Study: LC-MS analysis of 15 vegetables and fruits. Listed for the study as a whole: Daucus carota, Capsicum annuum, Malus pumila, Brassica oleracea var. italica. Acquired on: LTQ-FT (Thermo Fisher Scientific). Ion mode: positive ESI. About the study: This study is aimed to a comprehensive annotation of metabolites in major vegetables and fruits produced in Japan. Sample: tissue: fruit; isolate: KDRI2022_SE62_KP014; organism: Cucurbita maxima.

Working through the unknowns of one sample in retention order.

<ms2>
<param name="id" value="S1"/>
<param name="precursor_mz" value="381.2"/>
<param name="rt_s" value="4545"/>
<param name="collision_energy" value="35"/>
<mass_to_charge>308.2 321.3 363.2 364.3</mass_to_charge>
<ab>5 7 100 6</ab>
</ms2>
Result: Tentative composition C25H33O3+. The call may need more than this one scan.

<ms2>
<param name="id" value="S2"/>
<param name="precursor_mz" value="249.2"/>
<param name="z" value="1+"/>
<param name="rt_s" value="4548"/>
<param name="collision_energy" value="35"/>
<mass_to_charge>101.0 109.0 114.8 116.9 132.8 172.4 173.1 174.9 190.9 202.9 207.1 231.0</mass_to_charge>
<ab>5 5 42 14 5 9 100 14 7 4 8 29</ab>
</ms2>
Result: Tentative composition C13H29O4+. The call may need more than this one scan.

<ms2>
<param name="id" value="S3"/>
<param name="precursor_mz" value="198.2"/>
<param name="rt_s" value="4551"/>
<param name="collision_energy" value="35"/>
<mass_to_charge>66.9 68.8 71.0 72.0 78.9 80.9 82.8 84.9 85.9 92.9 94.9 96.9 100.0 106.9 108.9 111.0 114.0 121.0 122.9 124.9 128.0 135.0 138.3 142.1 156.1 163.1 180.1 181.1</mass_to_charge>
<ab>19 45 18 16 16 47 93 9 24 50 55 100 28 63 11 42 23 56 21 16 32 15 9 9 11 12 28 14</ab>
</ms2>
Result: Tentative composition C12H24NO+. The call may need more than this one scan.

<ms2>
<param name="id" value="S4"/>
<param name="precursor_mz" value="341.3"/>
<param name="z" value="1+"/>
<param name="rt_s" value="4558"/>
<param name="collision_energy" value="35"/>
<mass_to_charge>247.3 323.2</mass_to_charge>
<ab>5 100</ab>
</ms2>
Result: Tentative composition C23H33O2+. The call may need more than this one scan. Estimated probability 0.78.

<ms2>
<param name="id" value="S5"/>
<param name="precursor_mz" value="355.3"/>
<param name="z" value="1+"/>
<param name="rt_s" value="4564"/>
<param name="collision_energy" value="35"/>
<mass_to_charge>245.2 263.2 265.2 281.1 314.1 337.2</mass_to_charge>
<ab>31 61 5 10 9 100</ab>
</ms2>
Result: Tentative composition C21H39O4+. The call may need more than this one scan.

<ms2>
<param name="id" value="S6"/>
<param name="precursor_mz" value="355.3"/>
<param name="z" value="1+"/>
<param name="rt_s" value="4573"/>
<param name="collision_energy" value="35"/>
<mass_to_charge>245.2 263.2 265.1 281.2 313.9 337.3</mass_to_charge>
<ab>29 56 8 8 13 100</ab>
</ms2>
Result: Tentative composition C21H39O4+. The call may need more than this one scan.

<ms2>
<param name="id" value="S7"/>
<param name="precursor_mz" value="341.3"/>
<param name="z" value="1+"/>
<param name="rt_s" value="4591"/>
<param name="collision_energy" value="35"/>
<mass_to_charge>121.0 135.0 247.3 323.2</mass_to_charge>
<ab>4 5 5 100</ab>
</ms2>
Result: Tentative composition C23H33O2+. The call may need more than this one scan.

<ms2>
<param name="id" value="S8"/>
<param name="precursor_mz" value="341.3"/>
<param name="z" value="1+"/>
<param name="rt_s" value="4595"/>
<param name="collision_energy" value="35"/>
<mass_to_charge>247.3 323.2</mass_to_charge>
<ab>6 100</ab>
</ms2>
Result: Tentative composition C23H33O2+. The call may need more than this one scan.

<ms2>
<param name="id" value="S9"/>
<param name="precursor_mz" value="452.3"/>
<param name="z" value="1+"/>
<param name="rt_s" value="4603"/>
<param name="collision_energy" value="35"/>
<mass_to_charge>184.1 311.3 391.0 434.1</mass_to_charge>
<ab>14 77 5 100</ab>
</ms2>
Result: Tentative composition C21H43NO7P+. The call may need more than this one scan.

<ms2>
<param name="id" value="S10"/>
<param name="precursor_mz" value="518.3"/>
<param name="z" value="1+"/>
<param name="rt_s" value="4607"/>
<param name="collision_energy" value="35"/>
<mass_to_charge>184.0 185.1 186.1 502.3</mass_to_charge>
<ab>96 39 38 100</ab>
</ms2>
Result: Tentative composition C26H49NO7P+. The call may need more than this one scan. Estimated probability 0.78.

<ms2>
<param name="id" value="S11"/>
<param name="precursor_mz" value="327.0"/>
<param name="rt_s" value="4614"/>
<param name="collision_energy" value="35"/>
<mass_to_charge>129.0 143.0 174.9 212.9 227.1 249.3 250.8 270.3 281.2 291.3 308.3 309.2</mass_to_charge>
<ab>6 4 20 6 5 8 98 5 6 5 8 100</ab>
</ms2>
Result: Tentative composition C9H19Cl3O4P+. The call may need more than this one scan. The spectrum may be mixed.

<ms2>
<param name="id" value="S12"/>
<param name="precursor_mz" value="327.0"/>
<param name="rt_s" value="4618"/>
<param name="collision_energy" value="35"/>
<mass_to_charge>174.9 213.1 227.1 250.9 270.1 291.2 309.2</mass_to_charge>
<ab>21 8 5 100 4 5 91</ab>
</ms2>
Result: Tentative composition C9H19Cl3O4P+. The call may need more than this one scan. The spectrum may be mixed.

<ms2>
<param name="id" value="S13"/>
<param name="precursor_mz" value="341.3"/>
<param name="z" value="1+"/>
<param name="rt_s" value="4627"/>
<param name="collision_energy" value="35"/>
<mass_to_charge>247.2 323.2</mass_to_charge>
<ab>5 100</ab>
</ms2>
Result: Tentative composition C23H33O2+. The call may need more than this one scan.

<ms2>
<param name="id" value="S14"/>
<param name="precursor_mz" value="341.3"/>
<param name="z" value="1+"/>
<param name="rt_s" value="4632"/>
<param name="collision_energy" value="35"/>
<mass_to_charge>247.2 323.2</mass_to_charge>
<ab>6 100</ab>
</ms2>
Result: Tentative composition C23H33O2+. The call may need more than this one scan.

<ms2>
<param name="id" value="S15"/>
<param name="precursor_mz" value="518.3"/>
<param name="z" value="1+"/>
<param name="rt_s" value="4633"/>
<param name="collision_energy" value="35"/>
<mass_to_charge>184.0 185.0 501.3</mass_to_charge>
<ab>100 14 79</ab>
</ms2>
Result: Tentative composition C26H49NO7P+. The call may need more than this one scan. Estimated probability 0.82.
